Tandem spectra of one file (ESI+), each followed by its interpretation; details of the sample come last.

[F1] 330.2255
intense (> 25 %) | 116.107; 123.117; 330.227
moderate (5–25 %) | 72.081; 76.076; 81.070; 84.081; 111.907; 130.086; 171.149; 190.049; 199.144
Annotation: Low-mass fragments fit 171.149 C9H19N2O+, 123.117 C9H15+, 116.107 C6H14NO+, 76.076 C3H10NO+, 72.081 C4H10N+. Elutes at 152 s.

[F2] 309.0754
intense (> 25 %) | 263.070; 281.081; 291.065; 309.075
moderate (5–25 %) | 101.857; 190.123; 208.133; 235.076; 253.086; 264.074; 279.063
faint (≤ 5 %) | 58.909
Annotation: Peaks explained: 291.065 C18H11O4+, 281.081 C17H13O4+, 263.070 C17H11O3+, 253.086 C16H13O3+. C18H13O5+; most likely C18H12O5 as [M+H]+. No structure assigned. Confidence 0.76. Elutes at 155 s.
Ranked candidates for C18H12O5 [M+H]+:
- 0.06 4,9,11-trihydroxy-2-methyl-11H-benzo[b]fluorene-5,10-dione, Cc1cc(O)c2c(c1)C(O)C1=C2C(=O)c2cccc(O)c2C1=O
- 0.05 Lagumycin B, Cc1cc(O)c2c(c1)COC1=C2C(=O)c2cccc(O)c2C1=O
- 0.89 none of these

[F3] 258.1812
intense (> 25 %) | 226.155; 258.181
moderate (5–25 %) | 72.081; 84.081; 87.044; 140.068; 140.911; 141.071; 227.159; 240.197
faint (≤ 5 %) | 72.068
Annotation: Best ion formula, uncertain: C12H24N3O3+. A better scan would help confirm this. Confidence 0.68. Elutes at 157 s.

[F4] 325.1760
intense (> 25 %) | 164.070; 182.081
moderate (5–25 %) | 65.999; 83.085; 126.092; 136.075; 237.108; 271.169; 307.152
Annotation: Best ion formula, uncertain: C16H25N2O5+. A better scan would help confirm this. Confidence 0.73. Elutes at 170 s.

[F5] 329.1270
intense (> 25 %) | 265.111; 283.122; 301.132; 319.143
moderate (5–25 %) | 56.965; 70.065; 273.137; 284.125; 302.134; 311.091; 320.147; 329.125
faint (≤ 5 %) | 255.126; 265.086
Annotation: Losses from the precursor: CO to 301.132, CH2O2 to 283.122, CH2O2 + H2O to 265.111. Low-mass fragments fit 70.065 C4H8N+. Elutes at 172 s.

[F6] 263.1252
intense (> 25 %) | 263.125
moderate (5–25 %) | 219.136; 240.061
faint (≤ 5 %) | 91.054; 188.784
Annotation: Fragment formulas: 219.136 C12H20NaO2+, 91.054 C7H7+. C13H20NaO4+; most likely C13H20O4 as [M+Na]+. No structure assigned. Confidence 0.78. Elutes at 174 s.

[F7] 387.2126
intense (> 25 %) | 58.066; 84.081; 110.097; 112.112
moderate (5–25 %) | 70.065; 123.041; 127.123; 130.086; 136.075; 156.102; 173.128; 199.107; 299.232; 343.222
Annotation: Ranked ion formulas (unconfirmed): C18H31N2O7+ (77% of fragment height). Losses from the precursor: CO2 to 343.222. Low-mass fragments fit 156.102 C8H14NO2+, 112.112 C7H14N+, 110.097 C7H12N+, 84.081 C5H10N+, 58.066 C3H8N+. Commonly read as 84.081 (lysine or pipecolate immonium), though other structures fit. Elutes at 177 s.

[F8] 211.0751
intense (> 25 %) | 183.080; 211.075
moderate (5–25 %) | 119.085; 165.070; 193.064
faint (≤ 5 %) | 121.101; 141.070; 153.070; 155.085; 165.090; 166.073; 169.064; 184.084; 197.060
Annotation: Assigned ions: 197.060 C13H9O2+, 193.064 C14H9O+, 183.080 C13H11O+, 165.070 C13H9+, 155.085 C12H11+, 153.070 C12H9+. C14H11O2+; most likely C14H10O2 as [M+H]+. No structure assigned. Confidence 0.85. Elutes at 183 s.
Ranked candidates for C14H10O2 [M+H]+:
- 0.12 9,10-dihydroanthracene-1,4-dione, O=C1C=CC(=O)C2=C1Cc1ccccc1C2
- 0.06 1,5-dihydroanthracene-2,6-dione, O=C1C=Cc2cc3c(cc2C1)C=CC(=O)C3
- 0.82 none of these

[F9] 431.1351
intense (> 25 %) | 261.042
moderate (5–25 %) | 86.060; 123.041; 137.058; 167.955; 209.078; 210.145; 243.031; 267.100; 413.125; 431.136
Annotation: Ranked ion formulas (unconfirmed): C18H24N4NaO5S+ (93% of fragment height). Low-mass fragments fit 86.060 C4H8NO+. Elutes at 194 s.

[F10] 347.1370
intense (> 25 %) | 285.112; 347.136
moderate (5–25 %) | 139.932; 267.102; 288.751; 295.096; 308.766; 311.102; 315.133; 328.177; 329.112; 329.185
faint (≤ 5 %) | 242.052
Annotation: C19H20N2NaO3+; most likely C19H20N2O3 as [M+Na]+. No structure assigned. This ion alone may not settle the call. Confidence 0.76. Elutes at 194 s.

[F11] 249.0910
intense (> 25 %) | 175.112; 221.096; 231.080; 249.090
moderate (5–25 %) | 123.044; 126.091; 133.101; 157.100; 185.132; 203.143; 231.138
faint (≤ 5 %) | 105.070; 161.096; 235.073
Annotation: Assigned ions: 231.080 C17H11O+, 221.096 C16H13O+, 123.044 C7H7O2+. The ion is C17H13O2+. Elutes at 198 s.

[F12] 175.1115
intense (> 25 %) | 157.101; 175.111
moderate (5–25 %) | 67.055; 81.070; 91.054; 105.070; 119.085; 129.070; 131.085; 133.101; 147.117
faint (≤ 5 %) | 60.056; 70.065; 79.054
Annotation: Losses from the precursor: H2O to 157.101, CO to 147.117, C2H2O to 133.101, C2H6O to 129.070. Low-mass fragments fit 157.101 C12H13+, 147.117 C11H15+, 133.101 C10H13+, 119.085 C9H11+, 105.070 C8H9+. Elutes at 200 s.

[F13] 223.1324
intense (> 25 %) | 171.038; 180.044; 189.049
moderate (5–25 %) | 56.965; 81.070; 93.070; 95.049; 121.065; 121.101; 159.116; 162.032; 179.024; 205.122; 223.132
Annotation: The ion is C13H19O3+. A better scan would help confirm this. Much of the strong signal is not assigned to this ion. Elutes at 201 s.

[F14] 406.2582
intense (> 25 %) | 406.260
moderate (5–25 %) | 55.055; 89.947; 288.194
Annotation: Best ion formula, uncertain: C23H36NO5+. A better scan would help confirm this. Elutes at 205 s.

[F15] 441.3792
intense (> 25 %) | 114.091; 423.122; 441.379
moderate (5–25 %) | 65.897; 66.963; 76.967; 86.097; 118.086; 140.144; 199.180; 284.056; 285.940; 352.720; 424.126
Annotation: Low-mass fragments fit 140.144 C9H18N+, 118.086 C5H12NO2+, 114.091 C6H12NO+, 86.097 C5H12N+. Commonly read as 86.097 (leucine or isoleucine immonium), though other structures fit. Elutes at 214 s.

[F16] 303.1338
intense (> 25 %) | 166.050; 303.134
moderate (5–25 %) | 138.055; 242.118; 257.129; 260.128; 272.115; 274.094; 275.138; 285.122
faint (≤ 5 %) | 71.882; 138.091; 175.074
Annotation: Assigned ions: 275.138 C15H19N2O3+, 257.129 C15H17N2O2+, 166.050 C8H8NO3+, 138.055 C7H8NO2+. C16H19N2O4+; most likely C16H18N2O4 as [M+H]+. No structure assigned. Confidence 0.86. Elutes at 225 s.

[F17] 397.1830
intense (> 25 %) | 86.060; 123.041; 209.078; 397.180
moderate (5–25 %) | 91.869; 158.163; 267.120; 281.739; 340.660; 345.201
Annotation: Best ion formula, uncertain: C18H30NaO8+. A better scan would help confirm this. Elutes at 233 s.

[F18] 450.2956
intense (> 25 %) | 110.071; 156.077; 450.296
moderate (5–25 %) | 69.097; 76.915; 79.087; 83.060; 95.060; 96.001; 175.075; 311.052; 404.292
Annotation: Fragments: 156.077 C6H10N3O2+, 110.071 C5H8N3+, 83.060 C4H7N2+. C24H40N3O5+; most likely C24H39N3O5 as [M+H]+. No structure assigned. Likely class: Carboxylic acids and derivatives. Confidence 0.74. Elutes at 233 s.

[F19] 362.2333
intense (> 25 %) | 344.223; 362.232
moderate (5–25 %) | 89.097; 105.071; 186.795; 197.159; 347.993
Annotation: The ion is C21H32NO4+. A better scan would help confirm this. Elutes at 244 s.

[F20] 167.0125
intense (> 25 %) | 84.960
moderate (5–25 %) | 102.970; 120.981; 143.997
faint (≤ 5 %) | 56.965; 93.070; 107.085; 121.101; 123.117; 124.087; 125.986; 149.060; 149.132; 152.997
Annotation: Reads as inorganic or metal-containing ion. Confidence 0.80. Elutes at 255 s.

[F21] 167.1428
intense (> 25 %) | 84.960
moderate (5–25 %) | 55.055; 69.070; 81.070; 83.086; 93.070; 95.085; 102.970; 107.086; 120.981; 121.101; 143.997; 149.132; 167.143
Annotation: Fragments: 149.132 C11H17+, 107.086 C8H11+, 93.070 C7H9+, 83.086 C6H11+, 81.070 C6H9+, 69.070 C5H9+. The ion is C11H19O+. Much of the strong signal is not assigned to this ion. Elutes at 262 s.

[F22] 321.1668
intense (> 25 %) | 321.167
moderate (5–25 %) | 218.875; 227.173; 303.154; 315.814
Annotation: Best ion formula, uncertain: C16H26NaO5+. A better scan would help confirm this. Elutes at 264 s.

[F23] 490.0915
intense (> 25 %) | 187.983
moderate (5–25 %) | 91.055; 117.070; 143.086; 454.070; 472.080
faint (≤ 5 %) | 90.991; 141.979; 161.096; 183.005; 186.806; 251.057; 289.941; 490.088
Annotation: Losses from the precursor: H2O to 472.080, 2 H2O to 454.070. Low-mass fragments fit 143.086 C11H11+, 117.070 C9H9+, 91.055 C7H7+. Elutes at 266 s.

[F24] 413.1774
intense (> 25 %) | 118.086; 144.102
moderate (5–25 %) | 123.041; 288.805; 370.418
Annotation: Low-mass fragments fit 144.102 C7H14NO2+, 118.086 C5H12NO2+. Elutes at 276 s.

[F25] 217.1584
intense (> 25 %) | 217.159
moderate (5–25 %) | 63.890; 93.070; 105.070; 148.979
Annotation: Assigned ions: 105.070 C8H9+, 93.070 C7H9+. C15H21O+; most likely C15H20O as [M+H]+. No structure assigned. Confidence 0.80. Elutes at 277 s.

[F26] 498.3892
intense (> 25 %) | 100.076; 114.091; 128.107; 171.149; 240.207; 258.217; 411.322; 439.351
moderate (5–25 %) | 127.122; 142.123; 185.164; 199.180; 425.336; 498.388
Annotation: Main product ions: 258.217 C13H28N3O2+, 240.207 C13H26N3O+, 128.107 C7H14NO+. Best ion formula, uncertain: C27H52N3O5+. Confidence 0.82. Elutes at 291 s.

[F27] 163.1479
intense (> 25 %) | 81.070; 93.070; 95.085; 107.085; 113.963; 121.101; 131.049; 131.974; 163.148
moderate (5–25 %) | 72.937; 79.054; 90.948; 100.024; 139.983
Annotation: Main product ions: 121.101 C9H13+, 107.085 C8H11+. The ion is C12H19+. Confidence 0.99. Elutes at 292 s.

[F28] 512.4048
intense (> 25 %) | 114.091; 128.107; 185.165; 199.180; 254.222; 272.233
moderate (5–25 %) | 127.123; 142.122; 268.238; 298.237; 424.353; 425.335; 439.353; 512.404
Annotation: Peaks explained: 272.233 C14H30N3O2+, 254.222 C14H28N3O+, 128.107 C7H14NO+, 114.091 C6H12NO+. C28H54N3O5+; most likely C28H53N3O5 as [M+H]+. No structure assigned. Likely class: Fatty Acyls. Confidence 0.82. Elutes at 302 s.

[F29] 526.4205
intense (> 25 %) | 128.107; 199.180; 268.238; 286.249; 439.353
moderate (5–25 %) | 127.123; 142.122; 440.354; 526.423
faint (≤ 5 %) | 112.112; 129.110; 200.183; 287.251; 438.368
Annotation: Main product ions: 199.180 C11H23N2O+, 128.107 C7H14NO+. C29H56N3O5+; most likely C29H55N3O5 as [M+H]+. No structure assigned. Likely class: Fatty Acyls. Confidence 0.86. Elutes at 313 s.

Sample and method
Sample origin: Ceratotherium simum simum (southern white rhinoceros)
Instrument: Q Exactive
Extract: methanol-water (1:1)
Latitude and longitude as deposited: 32.88 N, 117.23 W
Material: feces
Sex: female
Method: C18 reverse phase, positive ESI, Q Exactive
Setting: zoo
Health: healthy
Data set: SD Zoo - Rhino fecal samples 2019
Accession: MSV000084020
